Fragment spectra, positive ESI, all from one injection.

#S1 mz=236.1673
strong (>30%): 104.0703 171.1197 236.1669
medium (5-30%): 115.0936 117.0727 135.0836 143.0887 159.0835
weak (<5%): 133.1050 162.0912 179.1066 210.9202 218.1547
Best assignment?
Formula candidates: C11H26NO2S+ (78% of fragment height). Top candidate: [M+H]+ of C11H25NO2S. If C11H26NO2S+: fragment formulas: 171.1197 C10H19S+, 159.0835 C8H15OS+, 143.0887 C8H15S+, 135.0836 C6H15OS+, 117.0727 C6H13S+, 104.0703 C4H10NO2+. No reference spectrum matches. RT = 3.1 min

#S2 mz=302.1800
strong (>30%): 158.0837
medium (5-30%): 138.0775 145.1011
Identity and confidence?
Ion C16H21FN5+, likely [M+H]+ of C16H20FN5; structure open. RT = 4.1 min.
Assigned peaks: m/z 138.0775 C5H8N5+; m/z 145.1011 C11H13+; m/z 158.0837 C5H9FN5+
Structure candidates for C16H20FN5 [M+H]+, most likely first: Indaziflam, Cc1ccc2c(c1)C(Nc1nc(N)nc(C(C)F)n1)C(C)C2 31%; none of these 69%

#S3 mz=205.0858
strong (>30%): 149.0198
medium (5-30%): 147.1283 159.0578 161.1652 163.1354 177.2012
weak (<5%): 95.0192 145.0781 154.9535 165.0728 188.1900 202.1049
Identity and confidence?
Ion formula probably C12H13O3+. A better scan would help confirm this. Much of the strong signal is not assigned to this ion. RT = 2.8 min

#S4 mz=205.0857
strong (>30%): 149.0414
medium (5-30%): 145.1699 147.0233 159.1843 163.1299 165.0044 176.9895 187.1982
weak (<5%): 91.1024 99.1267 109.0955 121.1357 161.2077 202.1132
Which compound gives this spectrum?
Ion formula probably C12H13O3+. A better scan would help confirm this. Much of the strong signal is not assigned to this ion. RT = 3.0 min

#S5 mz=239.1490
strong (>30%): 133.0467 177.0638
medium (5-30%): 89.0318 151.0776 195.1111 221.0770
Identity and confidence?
The ion is C10H23O6+. A better scan would help confirm this. Much of the strong signal is not assigned to this ion. RT = 2.5 min

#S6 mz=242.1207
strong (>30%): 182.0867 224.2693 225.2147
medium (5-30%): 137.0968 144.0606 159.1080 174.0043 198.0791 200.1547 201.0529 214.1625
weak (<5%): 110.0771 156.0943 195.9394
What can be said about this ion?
Ion formula probably C12H20NO2S+. A better scan would help confirm this. Much of the strong signal is not assigned to this ion. RT = 2.2 min

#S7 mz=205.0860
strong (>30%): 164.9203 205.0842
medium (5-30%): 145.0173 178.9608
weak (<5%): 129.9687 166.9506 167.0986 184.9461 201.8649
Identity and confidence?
Likely inorganic or metal-containing ion. A better scan would help confirm this. RT = 2.5 min

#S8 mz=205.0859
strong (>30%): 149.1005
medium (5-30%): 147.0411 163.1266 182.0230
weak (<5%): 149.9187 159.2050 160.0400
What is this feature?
Ion formula probably C12H13O3+. May be an in-source fragment. Much of the strong signal is not assigned to this ion. RT = 2.1 min

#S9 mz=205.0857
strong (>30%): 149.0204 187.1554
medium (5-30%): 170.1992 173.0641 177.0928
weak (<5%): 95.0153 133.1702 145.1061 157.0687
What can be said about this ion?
The ion is C12H13O3+. A better scan would help confirm this. Much of the strong signal is not assigned to this ion. RT = 2.3 min

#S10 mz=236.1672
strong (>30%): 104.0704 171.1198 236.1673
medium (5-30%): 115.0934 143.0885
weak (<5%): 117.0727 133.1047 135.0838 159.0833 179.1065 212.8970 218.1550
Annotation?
Formula candidates: C11H26NO2S+ (81% of fragment height). Top candidate: [M+H]+ of C11H25NO2S. If C11H26NO2S+: fragment formulas: 171.1198 C10H19S+, 159.0833 C8H15OS+, 143.0885 C8H15S+, 117.0727 C6H13S+, 104.0704 C4H10NO2+. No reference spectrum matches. RT = 3.4 min

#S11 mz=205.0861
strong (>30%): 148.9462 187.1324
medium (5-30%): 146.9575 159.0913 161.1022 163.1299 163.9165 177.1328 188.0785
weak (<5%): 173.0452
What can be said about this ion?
Likely inorganic or metal-containing ion. A better scan would help confirm this. RT = 2.7 min

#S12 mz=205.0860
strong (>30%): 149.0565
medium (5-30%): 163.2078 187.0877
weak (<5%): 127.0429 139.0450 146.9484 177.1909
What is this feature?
Ion formula probably C12H13O3+. A better scan would help confirm this. Much of the strong signal is not assigned to this ion. RT = 2.5 min

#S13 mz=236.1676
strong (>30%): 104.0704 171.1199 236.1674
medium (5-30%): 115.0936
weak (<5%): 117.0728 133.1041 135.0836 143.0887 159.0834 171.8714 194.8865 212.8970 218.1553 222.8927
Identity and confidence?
Formula candidates: C11H26NO2S+ (73% of fragment height). Top candidate: [M+H]+ of C11H25NO2S. If C11H26NO2S+: assigned ions: 171.1199 C10H19S+, 159.0834 C8H15OS+, 143.0887 C8H15S+, 135.0836 C6H15OS+, 117.0728 C6H13S+, 104.0704 C4H10NO2+. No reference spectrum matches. RT = 2.2 min

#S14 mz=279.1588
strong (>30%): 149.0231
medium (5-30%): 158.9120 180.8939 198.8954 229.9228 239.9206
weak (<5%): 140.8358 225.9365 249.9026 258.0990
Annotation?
Ion C16H23O4+, likely [M+H]+ of C16H22O4; structure open. A better scan would help confirm this. RT = 2.2 min.
Assigned peaks: m/z 149.0231 C8H5O3+
Structure candidates for C16H22O4 [M+H]+, most likely first: Diisobutyl phthalate, CC(C)COC(=O)c1ccccc1C(=O)OCC(C)C 14%; Dibutyl phthalate, CCCCOC(=O)c1ccccc1C(=O)OCCCC 6%; Octyl hydrogen phthalate, CCCCCCCCOC(=O)c1ccccc1C(=O)O 5%; none of these 75%

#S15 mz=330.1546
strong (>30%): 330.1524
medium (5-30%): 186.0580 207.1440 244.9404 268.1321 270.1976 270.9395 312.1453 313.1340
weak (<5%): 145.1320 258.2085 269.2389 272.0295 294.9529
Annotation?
Mass differences fit H2O to 312.1453. Formula: undetermined. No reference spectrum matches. RT = 4.3 min

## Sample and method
MS platform: LTQ Velos ETD
Run type: blank
Method: LC-MS/MS lipidomics, positive mode
Study: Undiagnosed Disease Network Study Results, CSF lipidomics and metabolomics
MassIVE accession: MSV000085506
